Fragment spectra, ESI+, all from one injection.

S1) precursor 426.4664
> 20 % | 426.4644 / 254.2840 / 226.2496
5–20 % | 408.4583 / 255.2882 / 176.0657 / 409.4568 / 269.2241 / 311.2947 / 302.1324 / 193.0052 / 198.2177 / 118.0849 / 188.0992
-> Tentative composition C28H60NO+. Eluted at 13.1 min.

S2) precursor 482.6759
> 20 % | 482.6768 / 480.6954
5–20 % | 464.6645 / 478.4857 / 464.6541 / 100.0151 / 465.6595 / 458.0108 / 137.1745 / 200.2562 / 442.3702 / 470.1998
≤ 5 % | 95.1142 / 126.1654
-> Mass differences fit H2O to 464.6645. Eluted at 11.1 min.

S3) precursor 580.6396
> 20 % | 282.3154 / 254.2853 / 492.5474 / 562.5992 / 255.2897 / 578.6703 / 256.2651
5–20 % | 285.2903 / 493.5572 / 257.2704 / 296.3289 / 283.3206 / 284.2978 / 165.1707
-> Fragments: 282.3154 C19H40N+, 254.2853 C17H36N+. Tentative composition C39H82NO+. Estimated probability 0.83. Eluted at 11.6 min.

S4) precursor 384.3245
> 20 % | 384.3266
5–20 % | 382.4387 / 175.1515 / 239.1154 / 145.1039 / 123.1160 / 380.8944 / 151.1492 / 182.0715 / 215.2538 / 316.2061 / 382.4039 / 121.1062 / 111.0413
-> Tentative composition C26H42NO+. This scan alone may not settle the call. Eluted at 10.6 min.

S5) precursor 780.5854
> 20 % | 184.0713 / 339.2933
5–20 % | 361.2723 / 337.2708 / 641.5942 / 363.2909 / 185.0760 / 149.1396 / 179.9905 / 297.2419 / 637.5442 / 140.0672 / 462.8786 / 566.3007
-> Fragments with one fitting formula: 149.1396 C5H17N4O+. Eluted at 13.3 min.

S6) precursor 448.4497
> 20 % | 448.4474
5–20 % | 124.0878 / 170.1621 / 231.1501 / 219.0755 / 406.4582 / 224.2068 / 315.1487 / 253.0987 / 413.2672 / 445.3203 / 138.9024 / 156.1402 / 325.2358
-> Tentative composition C28H59NNaO+. This ion alone may not settle the call. Much of the strong signal is not assigned to this ion. Eluted at 12.7 min.

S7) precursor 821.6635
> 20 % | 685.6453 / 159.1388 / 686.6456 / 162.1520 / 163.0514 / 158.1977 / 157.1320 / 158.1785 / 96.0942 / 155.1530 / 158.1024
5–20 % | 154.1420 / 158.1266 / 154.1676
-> Fragments with one fitting formula: 159.1388 C9H19O2+, 155.1530 C9H19N2+. Eluted at 11.0 min.

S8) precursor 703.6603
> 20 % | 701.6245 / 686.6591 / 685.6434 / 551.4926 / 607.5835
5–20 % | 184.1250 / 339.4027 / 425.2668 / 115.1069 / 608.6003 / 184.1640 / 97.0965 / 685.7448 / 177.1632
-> Peaks explained: 607.5835 C43H75O+, 177.1632 C13H21+. Tentative composition C46H87O4+. Much of the strong signal is not assigned to this ion. Eluted at 11.0 min.

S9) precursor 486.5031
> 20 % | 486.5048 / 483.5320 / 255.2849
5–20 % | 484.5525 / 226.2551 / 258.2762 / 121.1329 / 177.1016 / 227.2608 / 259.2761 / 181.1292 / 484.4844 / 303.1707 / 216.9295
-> Unknown. Eluted at 12.0 min.

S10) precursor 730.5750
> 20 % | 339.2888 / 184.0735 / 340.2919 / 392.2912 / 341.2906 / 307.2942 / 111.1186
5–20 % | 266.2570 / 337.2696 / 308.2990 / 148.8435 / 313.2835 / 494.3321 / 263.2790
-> Main product ions: 392.2912 C20H43NO4P+, 339.2888 C21H39O3+, 184.0735 C5H15NO4P+. Composition C41H81NO7P+; not identified further. Eluted at 13.1 min.

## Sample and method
Organism listed for the study: Pseudomonas aeruginosa group
Acquired on: maXis
Sample: material: sputum (uncultured)
Study: WinCF pH Experiments
Keywords: cystic fibrosis
